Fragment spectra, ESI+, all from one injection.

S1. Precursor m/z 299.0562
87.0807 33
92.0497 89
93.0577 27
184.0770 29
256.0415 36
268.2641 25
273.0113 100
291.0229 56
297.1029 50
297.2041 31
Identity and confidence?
Small ions: 92.0497 C6H6N+. No confident formula. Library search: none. It comes off at 17.7 min.

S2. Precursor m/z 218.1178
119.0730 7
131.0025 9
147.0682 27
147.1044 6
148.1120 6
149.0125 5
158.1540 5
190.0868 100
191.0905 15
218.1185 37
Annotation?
Ion C13H16NO2+, likely [M+H]+ of C13H15NO2; structure open. It comes off at 17.5 min.
Peak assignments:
- 218.1185 C13H16NO2+ precursor
- 190.0868 C11H12NO2+ (C2H4 lost)
- 148.1120 C10H14N+ (C3H2O2 lost)
- 147.0682 C9H9NO+•

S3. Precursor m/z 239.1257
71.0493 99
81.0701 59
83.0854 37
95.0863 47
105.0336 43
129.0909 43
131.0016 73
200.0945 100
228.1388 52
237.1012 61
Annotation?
Small ions: 95.0863 C7H11+, 83.0854 C6H11+, 81.0701 C6H9+. No confident formula. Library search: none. It comes off at 17.5 min.

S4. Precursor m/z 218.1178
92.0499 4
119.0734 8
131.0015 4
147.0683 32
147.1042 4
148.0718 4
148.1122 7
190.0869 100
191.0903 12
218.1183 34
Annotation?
Ion C13H16NO2+, likely [M+H]+ of C13H15NO2; structure open. It comes off at 17.6 min.
Peak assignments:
- 218.1183 C13H16NO2+ precursor
- 190.0869 C11H12NO2+ (C2H4 lost)
- 148.1122 C10H14N+ (C3H2O2 lost)
- 147.0683 C9H9NO+•
- 92.0499 C6H6N+ (C7H10O2 lost)

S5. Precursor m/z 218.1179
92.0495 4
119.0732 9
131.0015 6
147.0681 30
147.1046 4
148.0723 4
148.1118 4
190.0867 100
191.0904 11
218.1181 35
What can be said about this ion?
Ion C13H16NO2+, likely [M+H]+ of C13H15NO2; structure open. It comes off at 17.6 min.
Peak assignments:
- 218.1181 C13H16NO2+ precursor
- 190.0867 C11H12NO2+ (C2H4 lost)
- 148.1118 C10H14N+ (C3H2O2 lost)
- 147.0681 C9H9NO+•
- 92.0495 C6H6N+ (C7H10O2 lost)

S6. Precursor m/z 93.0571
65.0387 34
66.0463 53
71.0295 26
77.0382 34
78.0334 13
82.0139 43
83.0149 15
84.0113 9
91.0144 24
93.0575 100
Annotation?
Losses from the precursor: HCN to 66.0463. Small ions: 78.0334 C5H4N+, 77.0382 C6H5+, 65.0387 C5H5+. No confident formula. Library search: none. It comes off at 17.7 min.

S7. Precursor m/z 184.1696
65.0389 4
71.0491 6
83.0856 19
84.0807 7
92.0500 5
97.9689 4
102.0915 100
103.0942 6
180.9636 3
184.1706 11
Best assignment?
Ion C11H22NO+, likely [M+H]+ of C11H21NO; structure open. It comes off at 17.6 min.
Peak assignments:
- 184.1706 C11H22NO+ precursor
- 102.0915 C5H12NO+ (C6H10 lost)
- 84.0807 C5H10N+ (C6H12O lost)
- 83.0856 C6H11+ (C5H11NO lost)
- 71.0491 C4H7O+ (C7H15N lost)

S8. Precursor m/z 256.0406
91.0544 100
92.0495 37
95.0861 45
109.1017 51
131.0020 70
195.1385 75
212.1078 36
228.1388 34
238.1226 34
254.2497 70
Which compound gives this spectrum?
Small ions: 92.0495 C6H6N+, 91.0544 C7H7+. Possible markers: 91.0544 (benzyl or tropylium). No confident formula. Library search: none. It comes off at 17.7 min.

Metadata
MS platform: maXis
Preparation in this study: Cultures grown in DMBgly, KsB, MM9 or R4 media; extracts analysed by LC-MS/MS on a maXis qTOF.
Medium: R4
Run type: medium control
Project: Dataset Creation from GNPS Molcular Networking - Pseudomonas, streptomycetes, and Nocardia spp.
